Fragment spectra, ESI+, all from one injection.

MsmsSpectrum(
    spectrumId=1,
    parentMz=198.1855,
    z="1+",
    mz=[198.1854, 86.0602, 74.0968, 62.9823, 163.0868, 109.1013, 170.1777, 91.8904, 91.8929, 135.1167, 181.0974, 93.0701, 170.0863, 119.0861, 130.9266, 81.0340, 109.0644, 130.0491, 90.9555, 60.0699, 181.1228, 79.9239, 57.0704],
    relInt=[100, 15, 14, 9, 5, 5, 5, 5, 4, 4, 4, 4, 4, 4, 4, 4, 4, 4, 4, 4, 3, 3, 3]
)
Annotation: Ion C12H24NO+, likely [M+H]+ of C12H23NO; structure open. Retention time: 276 s.

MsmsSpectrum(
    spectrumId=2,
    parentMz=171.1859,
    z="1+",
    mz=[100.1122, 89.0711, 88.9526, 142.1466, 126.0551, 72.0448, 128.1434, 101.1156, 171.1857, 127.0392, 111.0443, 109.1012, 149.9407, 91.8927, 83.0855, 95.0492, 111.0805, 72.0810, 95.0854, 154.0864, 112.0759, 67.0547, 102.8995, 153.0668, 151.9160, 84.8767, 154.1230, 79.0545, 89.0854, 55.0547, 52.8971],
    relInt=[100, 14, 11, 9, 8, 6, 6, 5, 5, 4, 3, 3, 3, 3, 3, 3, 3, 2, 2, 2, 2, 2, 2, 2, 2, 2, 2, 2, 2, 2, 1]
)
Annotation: Ion C10H23N2+, likely [M+H]+ of C10H22N2; structure open. (p = 0.86). Retention time: 280 s.
Assigned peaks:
m/z 100.1122 C6H14N+ (C4H9N lost)
m/z 128.1434 C8H18N+ (C2H5N lost)
m/z 171.1857 precursor

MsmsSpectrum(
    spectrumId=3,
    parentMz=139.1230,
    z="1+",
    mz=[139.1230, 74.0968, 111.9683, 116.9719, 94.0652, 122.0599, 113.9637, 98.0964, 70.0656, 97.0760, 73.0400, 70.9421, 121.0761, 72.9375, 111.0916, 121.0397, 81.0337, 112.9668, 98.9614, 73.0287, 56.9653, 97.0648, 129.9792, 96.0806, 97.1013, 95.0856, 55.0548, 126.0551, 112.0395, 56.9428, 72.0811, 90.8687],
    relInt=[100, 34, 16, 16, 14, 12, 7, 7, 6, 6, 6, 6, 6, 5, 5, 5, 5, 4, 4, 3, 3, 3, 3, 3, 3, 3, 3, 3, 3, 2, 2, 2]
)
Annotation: Tentative composition C8H15N2+. Retention time: 281 s.

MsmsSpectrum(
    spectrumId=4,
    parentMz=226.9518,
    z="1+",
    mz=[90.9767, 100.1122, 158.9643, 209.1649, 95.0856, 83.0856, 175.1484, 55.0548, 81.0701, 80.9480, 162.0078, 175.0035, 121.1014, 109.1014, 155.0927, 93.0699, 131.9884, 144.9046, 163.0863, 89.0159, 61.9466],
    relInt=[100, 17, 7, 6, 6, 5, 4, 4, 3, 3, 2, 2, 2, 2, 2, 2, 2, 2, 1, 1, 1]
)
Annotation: Reads as salt cluster ion (C3H3O6Na4+). (p = 0.97). Retention time: 275 s.

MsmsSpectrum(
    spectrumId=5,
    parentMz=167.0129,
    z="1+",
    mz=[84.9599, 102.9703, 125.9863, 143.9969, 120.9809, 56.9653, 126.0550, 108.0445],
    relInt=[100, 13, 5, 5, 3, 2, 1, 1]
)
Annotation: Likely inorganic or metal-containing ion. (p = 0.80). Retention time: 270 s.

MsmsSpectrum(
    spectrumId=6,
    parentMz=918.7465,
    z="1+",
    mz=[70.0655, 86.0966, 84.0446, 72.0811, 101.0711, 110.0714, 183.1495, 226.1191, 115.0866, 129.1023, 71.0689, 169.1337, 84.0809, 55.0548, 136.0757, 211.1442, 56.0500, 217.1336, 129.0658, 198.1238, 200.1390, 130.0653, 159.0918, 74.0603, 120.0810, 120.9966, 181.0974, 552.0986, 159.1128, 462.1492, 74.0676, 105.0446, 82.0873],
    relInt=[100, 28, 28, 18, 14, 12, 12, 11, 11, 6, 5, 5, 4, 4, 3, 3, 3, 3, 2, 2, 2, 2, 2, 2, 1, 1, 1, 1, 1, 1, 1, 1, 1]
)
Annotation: Tentative composition C48H104NO14+. This ion alone may not settle the call. (p = 0.60). Retention time: 280 s.
Assigned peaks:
m/z 55.0548 C4H7+
m/z 70.0655 C4H8N+
m/z 72.0811 C4H10N+
m/z 84.0446 C4H6NO+
m/z 84.0809 C5H10N+
m/z 86.0966 C5H12N+

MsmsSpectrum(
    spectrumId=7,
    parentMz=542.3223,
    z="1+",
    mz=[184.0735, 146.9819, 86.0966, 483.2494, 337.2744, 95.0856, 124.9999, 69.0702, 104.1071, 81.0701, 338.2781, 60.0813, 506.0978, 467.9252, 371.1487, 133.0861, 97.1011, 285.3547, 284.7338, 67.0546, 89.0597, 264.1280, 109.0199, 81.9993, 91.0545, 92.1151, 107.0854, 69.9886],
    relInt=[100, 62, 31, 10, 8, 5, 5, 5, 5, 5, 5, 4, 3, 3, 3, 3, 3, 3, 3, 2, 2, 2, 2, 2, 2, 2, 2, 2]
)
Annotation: Tentative composition C26H50NNaO7P+. Likely class: Glycerophospholipids. (p = 0.87). Retention time: 289 s.
Assigned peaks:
m/z 69.0702 C5H9+
m/z 81.0701 C6H9+
m/z 86.0966 C5H12N+
m/z 95.0856 C7H11+
m/z 104.1071 C5H14NO+
m/z 146.9819 C2H5NaO4P+
m/z 337.2744 C21H37O3+
m/z 483.2494 C23H41NaO7P+ (C3H9N lost)

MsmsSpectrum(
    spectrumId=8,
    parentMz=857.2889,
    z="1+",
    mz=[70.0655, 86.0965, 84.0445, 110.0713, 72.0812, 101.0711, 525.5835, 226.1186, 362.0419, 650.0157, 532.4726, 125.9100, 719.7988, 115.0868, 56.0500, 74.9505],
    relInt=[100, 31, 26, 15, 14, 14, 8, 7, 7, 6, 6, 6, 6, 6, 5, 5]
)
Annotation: Fragments with one fitting formula: 115.0868 C5H11N2O+, 110.0713 C5H8N3+, 101.0711 C4H9N2O+, 86.0965 C5H12N+, 84.0445 C4H6NO+, 72.0812 C4H10N+, 70.0655 C4H8N+, 56.0500 C3H6N+. Commonly read as 86.0965 (leucine or isoleucine immonium), 84.0445 (glutamate or glutamine fragment), 70.0655 (proline immonium), though other structures fit. Retention time: 271 s.

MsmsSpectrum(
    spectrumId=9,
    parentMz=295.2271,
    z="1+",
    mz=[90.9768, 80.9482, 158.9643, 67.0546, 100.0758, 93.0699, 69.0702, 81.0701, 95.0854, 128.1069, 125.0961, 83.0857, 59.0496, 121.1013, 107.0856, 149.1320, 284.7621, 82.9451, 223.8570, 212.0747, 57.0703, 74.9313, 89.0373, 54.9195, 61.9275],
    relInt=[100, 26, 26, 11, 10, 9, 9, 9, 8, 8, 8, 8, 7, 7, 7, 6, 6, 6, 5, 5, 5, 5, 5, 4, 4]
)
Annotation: The ion is C18H31O3+. Much of the strong signal is not assigned to this ion. Retention time: 282 s.

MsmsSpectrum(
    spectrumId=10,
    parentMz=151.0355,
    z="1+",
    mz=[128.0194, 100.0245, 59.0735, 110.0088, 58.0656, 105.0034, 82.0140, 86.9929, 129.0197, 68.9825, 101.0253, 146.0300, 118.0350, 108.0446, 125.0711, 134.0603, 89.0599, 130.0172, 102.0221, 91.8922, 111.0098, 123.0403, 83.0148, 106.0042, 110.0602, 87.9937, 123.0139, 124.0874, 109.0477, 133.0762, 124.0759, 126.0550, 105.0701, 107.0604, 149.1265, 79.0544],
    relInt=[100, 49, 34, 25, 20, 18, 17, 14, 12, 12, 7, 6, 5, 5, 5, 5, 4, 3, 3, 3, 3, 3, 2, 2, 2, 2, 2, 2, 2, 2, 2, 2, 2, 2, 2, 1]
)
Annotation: Reads as magnesium adduct ion (MgC5H7N2O2+). A better scan would help confirm this. (p = 0.77). Retention time: 275 s.

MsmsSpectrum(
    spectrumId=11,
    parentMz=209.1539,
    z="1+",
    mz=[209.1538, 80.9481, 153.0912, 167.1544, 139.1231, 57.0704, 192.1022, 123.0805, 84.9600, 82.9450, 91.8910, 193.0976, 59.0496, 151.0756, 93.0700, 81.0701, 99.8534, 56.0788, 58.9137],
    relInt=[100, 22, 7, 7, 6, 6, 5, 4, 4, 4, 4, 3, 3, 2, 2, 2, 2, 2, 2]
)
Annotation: Tentative composition C13H21O2+. Retention time: 272 s.

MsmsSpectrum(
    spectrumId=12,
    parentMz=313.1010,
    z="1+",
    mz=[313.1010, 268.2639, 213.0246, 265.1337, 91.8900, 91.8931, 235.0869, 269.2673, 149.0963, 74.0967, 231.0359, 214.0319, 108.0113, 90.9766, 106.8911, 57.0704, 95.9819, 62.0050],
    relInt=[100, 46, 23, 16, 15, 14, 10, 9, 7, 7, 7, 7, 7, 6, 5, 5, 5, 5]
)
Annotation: Fragments with one fitting formula: 149.0963 C10H13O+, 74.0967 C4H12N+, 57.0704 C4H9+. Retention time: 273 s.

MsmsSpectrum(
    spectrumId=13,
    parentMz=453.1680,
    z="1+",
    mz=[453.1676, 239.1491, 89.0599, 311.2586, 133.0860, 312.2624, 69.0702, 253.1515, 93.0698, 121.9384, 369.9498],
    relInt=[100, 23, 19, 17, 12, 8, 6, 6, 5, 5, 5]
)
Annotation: Fragments with one fitting formula: 133.0860 C6H13O3+, 93.0698 C7H9+, 89.0599 C4H9O2+, 69.0702 C5H9+. Commonly read as 133.0860 (polyethylene glycol unit), 89.0599 (polyethylene glycol unit), though other structures fit. Retention time: 278 s.

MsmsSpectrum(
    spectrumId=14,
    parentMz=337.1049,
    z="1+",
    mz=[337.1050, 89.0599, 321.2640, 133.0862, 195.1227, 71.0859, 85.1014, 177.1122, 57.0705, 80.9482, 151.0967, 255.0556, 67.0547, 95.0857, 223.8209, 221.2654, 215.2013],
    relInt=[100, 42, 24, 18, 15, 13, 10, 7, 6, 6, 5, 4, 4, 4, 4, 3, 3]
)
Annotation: [M+Na]+ of C18H18O5, probably Diethylene glycol dibenzoate, O=C(OCCOCCOC(=O)c1ccccc1)c1ccccc1. This ion alone may not settle the call. (p = 0.79). Retention time: 290 s.
Assigned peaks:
m/z 57.0705 C4H9+
m/z 67.0547 C5H7+
m/z 71.0859 C5H11+
m/z 85.1014 C6H13+
m/z 95.0857 C7H11+
m/z 337.1050 precursor

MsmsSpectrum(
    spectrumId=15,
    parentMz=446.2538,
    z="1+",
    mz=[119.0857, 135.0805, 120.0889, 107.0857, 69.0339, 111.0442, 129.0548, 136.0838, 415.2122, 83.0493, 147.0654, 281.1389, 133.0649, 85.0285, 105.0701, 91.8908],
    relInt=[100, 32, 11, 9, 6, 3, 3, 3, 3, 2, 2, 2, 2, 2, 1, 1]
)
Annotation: Ion C25H36NO6+, likely [M+NH4]+ of C25H32O6; structure open. (p = 0.90). Retention time: 278 s.
Chance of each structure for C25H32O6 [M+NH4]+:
Cc1ccc(C2OC(C(O)CO)C3OC(c4ccc(C)c(C)c4)OC(C)C3O2)cc1C: 13%
Cc1ccc(C2OC3COC(c4ccc(C(C)C)cc4)OC3C(C(O)CO)O2)cc1C: 9%
Cc1ccc(C2OCC3OC(c4ccc(C(C)C)cc4)OC(C(O)CO)C3O2)cc1C: 5%
other: 73%
Assigned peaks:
m/z 69.0339 C4H5O+
m/z 107.0857 C8H11+
m/z 119.0857 C9H11+
m/z 135.0805 C9H11O+

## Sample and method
Source: Homo sapiens
Mass spectrometer: Q Exactive
Sample: material: human milk
